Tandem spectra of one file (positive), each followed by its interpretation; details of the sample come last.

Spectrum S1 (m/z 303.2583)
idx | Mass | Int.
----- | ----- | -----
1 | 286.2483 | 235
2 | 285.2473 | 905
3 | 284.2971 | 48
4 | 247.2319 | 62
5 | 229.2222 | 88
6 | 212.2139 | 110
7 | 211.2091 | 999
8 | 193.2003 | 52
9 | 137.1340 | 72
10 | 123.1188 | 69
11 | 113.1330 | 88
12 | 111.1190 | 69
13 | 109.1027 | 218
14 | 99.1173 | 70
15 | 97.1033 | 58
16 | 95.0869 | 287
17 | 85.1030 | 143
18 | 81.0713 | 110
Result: Losses from the precursor: H2O to 285.2473. Low-mass fragments fit 113.1330 C8H17+, 99.1173 C7H15+, 95.0869 C7H11+, 81.0713 C6H9+. RT = 378 s

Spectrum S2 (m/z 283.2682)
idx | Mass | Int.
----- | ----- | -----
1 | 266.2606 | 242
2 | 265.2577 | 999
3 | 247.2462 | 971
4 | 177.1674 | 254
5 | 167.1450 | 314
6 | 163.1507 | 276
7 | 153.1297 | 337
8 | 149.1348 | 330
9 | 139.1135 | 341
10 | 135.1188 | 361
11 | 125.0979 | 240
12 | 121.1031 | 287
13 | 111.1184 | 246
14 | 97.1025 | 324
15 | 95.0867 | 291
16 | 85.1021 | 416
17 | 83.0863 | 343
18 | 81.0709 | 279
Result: Losses from the precursor: H2O to 265.2577, 2 H2O to 247.2462. Low-mass fragments fit 83.0863 C6H11+, 81.0709 C6H9+. RT = 379 s

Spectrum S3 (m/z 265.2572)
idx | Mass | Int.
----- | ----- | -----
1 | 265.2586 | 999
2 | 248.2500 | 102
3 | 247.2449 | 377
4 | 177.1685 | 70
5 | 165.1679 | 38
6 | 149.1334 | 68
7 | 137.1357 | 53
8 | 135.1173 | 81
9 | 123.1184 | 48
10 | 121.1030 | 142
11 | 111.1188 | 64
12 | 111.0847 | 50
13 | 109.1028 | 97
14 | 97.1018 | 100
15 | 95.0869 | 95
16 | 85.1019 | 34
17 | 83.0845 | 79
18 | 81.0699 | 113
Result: Losses from the precursor: H2O to 247.2449. RT = 379 s

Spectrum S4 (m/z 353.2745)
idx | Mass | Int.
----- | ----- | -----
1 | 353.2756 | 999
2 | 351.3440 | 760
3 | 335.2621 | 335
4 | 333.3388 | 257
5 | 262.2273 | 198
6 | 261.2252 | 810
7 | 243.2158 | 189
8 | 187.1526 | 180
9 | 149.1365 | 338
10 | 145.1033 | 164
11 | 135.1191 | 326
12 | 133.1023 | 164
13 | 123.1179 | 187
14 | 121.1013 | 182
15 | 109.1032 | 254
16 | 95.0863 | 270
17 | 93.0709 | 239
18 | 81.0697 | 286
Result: Losses from the precursor: H2O to 335.2621. Low-mass fragments fit 123.1179 C9H15+, 95.0863 C7H11+, 93.0709 C7H9+. RT = 379 s

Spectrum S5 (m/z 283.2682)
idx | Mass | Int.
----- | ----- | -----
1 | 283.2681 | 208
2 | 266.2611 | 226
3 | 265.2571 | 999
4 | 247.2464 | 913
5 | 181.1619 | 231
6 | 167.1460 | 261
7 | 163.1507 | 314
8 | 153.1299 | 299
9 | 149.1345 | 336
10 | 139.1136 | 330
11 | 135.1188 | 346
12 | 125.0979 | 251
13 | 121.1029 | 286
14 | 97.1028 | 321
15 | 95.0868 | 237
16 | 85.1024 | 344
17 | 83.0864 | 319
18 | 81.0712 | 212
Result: Losses from the precursor: H2O to 265.2571, 2 H2O to 247.2464. Low-mass fragments fit 83.0864 C6H11+, 81.0712 C6H9+. RT = 379 s

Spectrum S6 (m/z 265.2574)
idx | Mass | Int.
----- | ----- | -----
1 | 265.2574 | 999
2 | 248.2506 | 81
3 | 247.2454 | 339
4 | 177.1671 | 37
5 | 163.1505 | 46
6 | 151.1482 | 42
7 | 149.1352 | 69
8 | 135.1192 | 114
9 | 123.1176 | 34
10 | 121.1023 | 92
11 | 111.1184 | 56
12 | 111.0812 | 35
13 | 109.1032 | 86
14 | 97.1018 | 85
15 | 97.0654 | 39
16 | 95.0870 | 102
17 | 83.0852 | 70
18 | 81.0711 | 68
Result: Losses from the precursor: H2O to 247.2454. RT = 380 s

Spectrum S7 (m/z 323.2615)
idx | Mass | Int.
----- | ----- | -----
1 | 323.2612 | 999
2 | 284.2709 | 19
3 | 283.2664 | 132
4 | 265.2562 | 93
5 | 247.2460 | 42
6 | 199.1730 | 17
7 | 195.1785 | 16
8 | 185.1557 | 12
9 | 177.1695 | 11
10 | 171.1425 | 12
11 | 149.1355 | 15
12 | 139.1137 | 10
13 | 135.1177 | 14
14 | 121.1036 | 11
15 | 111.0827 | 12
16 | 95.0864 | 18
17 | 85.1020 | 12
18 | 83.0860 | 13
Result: Ion formula probably C20H35O3+. A better scan would help confirm this. RT = 380 s

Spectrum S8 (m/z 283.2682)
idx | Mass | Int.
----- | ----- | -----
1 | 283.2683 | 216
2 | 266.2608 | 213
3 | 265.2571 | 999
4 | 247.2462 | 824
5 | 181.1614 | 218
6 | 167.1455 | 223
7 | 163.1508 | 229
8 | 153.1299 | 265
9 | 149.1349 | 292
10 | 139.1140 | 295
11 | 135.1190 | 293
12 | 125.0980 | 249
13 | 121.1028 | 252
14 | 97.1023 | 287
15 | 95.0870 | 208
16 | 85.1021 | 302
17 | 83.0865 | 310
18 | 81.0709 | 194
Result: Losses from the precursor: H2O to 265.2571, 2 H2O to 247.2462. Low-mass fragments fit 83.0865 C6H11+, 81.0709 C6H9+. RT = 380 s

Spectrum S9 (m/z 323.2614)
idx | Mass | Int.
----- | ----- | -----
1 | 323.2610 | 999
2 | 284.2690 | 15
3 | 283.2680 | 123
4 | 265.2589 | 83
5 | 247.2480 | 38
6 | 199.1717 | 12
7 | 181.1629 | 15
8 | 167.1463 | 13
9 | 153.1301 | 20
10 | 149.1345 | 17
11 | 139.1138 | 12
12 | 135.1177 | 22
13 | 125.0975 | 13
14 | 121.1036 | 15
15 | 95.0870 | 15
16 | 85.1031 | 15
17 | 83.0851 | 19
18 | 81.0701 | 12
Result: The ion is C20H35O3+. A better scan would help confirm this. RT = 381 s

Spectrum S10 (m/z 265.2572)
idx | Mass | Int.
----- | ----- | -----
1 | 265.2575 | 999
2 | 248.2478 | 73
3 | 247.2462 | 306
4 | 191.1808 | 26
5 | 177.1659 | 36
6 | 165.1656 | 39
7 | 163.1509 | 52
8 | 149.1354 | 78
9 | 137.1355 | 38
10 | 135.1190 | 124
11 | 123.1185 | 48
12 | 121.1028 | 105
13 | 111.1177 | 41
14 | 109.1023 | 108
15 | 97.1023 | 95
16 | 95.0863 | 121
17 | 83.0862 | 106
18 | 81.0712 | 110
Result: Losses from the precursor: H2O to 247.2462. RT = 381 s

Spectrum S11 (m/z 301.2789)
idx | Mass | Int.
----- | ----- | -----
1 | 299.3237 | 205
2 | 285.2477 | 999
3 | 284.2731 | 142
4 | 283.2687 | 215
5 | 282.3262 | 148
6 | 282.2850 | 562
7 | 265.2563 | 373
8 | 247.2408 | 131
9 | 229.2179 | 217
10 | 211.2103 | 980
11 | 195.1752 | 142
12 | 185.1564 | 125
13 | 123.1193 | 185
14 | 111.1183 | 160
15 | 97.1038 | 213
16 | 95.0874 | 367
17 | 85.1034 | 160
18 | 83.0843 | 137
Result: Losses from the precursor: H2O to 283.2687, 2 H2O to 265.2563. Low-mass fragments fit 83.0843 C6H11+. RT = 381 s

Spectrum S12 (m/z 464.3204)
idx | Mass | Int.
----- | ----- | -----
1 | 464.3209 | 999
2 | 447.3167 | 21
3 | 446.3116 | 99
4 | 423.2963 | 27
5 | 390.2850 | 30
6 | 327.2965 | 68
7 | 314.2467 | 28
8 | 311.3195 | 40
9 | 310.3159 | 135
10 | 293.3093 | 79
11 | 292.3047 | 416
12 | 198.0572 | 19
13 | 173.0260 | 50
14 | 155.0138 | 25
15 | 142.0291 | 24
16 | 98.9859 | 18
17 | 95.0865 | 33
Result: Losses from the precursor: H2O to 446.3116. Low-mass fragments fit 95.0865 C7H11+. RT = 383 s

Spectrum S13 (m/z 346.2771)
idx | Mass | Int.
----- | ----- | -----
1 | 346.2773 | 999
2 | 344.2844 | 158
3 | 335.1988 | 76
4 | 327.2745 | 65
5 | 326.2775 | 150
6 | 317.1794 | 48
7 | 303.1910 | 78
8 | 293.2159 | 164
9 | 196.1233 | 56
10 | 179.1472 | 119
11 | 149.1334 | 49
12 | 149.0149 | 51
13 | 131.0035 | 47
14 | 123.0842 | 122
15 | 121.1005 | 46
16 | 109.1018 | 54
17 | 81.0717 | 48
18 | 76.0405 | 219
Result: Ion formula probably C22H36NO2+. A better scan would help confirm this. RT = 383 s

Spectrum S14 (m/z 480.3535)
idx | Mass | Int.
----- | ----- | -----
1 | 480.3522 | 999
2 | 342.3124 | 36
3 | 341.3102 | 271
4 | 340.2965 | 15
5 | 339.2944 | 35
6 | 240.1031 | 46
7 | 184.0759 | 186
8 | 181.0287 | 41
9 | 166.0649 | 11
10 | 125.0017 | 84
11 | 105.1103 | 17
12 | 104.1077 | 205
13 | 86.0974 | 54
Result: Low-mass fragments fit 104.1077 C5H14NO+, 86.0974 C5H12N+. Possible markers: 104.1077 (choline). RT = 384 s

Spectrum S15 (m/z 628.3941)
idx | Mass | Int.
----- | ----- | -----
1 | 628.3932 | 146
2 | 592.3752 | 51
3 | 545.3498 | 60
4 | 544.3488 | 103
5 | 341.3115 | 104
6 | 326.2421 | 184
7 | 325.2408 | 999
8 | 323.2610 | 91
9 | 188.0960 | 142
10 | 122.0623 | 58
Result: Unknown. RT = 384 s

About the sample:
Organism or sample type: Homo sapiens
MS platform: impact
This injection: extract: ethanol-water (9:1); method: C18 reverse phase, ESI positive, Maxis Impact HD; clinical group: healthy; material: feces; time: day 2
Title: Malawi Legume Study
